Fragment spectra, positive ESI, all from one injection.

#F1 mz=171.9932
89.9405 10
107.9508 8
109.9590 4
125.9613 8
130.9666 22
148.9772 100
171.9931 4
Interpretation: Reads as inorganic or metal-containing ion. Confidence 0.80. RT 185 s.

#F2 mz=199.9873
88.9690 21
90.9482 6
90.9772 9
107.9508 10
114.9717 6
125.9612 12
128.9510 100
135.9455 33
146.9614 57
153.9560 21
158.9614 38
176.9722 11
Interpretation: Reads as inorganic or metal-containing ion. Confidence 0.80. RT 218 s.

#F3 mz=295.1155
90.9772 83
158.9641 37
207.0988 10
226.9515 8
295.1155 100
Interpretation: Ion formula probably C13H20NaO6+. Another ion of the same compound would help confirm this. Much of the strong signal is not assigned to this ion. RT 219 s.

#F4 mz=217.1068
80.9485 23
83.0498 17 C5H7O+
85.0654 4 C5H9O+
89.0603 13 C4H9O2+
90.9771 6
101.0602 14 C5H9O2+
111.0444 65 C6H7O2+
127.0756 4 C7H11O2+ loss of C3H6O3
129.0548 20 C6H9O3+ loss of C4H8O2
155.0703 100 C8H11O3+ loss of C2H6O2
173.0809 97 C8H13O4+ loss of C2H4O
199.0960 13 C10H15O4+ loss of H2O
217.1067 96 C10H17O5+ precursor
Interpretation: Tentatively Lactone G (AA-DEG), O=C1CCCCC(=O)OCCOCCO1 (C10H16O5, [M+H]+). Confidence 0.62. RT 227 s.
Ranked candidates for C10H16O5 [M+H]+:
62% Lactone G (AA-DEG), O=C1CCCCC(=O)OCCOCCO1
38% none of these

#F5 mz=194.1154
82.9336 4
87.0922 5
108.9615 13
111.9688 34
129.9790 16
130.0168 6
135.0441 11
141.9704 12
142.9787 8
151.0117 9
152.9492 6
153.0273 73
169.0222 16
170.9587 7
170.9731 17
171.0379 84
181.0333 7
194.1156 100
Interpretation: Ion formula C9H17NNaO2+; adduct and structure open. Another ion of the same compound would help confirm this. Much of the strong signal is not assigned to this ion. RT 209 s.

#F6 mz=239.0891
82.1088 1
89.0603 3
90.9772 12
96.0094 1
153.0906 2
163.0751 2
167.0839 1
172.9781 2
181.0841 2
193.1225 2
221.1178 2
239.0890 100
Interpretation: Ion formula C10H16NaO5+; adduct and structure open. Another ion of the same compound would help confirm this. RT 226 s.

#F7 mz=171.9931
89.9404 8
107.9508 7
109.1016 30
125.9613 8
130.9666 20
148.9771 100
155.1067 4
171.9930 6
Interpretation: Reads as inorganic or metal-containing ion. Confidence 0.80. RT 212 s.

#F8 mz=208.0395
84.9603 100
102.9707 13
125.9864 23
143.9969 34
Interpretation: Reads as calcium adduct ion (CaC7H10N3O2+). Confidence 0.80. RT 224 s.

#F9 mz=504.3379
87.0447 6 C4H7O2+
89.0603 100 C4H9O2+
133.0861 85 C6H13O3+
177.1121 31 C8H17O4+
221.1398 6 C10H21O5+
459.2803 31 C20H43O11+ loss of C2H7N
504.3362 16 C22H50NO11+ precursor
Interpretation: Tentatively CCOCCOCCOCCOCCOCCOCCOCCOCCOCCOCCO (C22H46O11, [M+NH4]+). Confidence 0.64. RT 223 s.
Ranked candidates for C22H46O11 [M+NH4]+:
64% CCOCCOCCOCCOCCOCCOCCOCCOCCOCCOCCO
3% OCCOCCOCCOCCOCCCCOCCOCCOCCOCCOCCO
33% none of these

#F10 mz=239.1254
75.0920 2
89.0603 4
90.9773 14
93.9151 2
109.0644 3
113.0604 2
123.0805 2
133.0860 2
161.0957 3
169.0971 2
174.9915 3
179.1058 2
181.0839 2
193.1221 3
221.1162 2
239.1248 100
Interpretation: Ion formula probably C11H20NaO4+. A better scan would help confirm this. RT 218 s.

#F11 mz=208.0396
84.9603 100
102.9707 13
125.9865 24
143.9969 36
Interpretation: Reads as calcium adduct ion (CaC7H10N3O2+). Confidence 0.80. RT 177 s.

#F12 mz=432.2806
87.0446 6 C4H7O2+
89.0603 100 C4H9O2+ from *CCOCCO
133.0861 71 C6H13O3+ from *CCOCCOCCO
177.1122 22 C8H17O4+ from *CCOCCOCCOCCO
415.2540 27 C18H39O10+ loss of NH3
Interpretation: [M+NH4]+ of C18H38O10, probably Nonaethylene glycol, OCCOCCOCCOCCOCCOCCOCCOCCOCCO. Class: Organooxygen compounds. Confidence 0.88. RT 216 s.
Ranked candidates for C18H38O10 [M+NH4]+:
88% Nonaethylene glycol, OCCOCCOCCOCCOCCOCCOCCOCCOCCO
12% none of these

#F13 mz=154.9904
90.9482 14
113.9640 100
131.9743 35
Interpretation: Reads as inorganic or metal-containing ion. Confidence 0.80. RT 174 s.

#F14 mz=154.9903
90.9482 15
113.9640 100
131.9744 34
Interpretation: Reads as inorganic or metal-containing ion. Confidence 0.80. RT 211 s.

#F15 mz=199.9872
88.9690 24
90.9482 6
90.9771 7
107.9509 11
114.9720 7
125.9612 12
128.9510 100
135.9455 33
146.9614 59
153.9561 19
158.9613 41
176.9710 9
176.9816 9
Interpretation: Reads as inorganic or metal-containing ion. Confidence 0.80. RT 174 s.

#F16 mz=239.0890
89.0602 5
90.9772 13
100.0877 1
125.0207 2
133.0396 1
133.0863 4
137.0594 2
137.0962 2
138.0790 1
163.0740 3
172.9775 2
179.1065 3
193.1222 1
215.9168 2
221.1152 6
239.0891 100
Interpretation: Ion formula probably C10H16NaO5+. A better scan would help confirm this. RT 179 s.

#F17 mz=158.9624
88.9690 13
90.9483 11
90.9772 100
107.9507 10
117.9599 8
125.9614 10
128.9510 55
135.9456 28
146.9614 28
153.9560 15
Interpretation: Reads as inorganic or metal-containing ion. Confidence 0.80. RT 205 s.

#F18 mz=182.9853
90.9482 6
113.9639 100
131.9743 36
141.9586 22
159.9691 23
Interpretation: Reads as inorganic or metal-containing ion. Confidence 0.80. RT 160 s.

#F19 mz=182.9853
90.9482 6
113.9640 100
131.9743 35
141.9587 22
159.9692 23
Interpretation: Reads as inorganic or metal-containing ion. Confidence 0.80. RT 217 s.

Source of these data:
Instrument: Q Exactive
Preparation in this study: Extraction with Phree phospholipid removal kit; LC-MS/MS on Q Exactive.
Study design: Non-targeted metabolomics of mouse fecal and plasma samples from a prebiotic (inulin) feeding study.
Run type: pooled QC
Dataset: Plasma and Fecal Samples
Keywords: metabolomics, plasma
MassIVE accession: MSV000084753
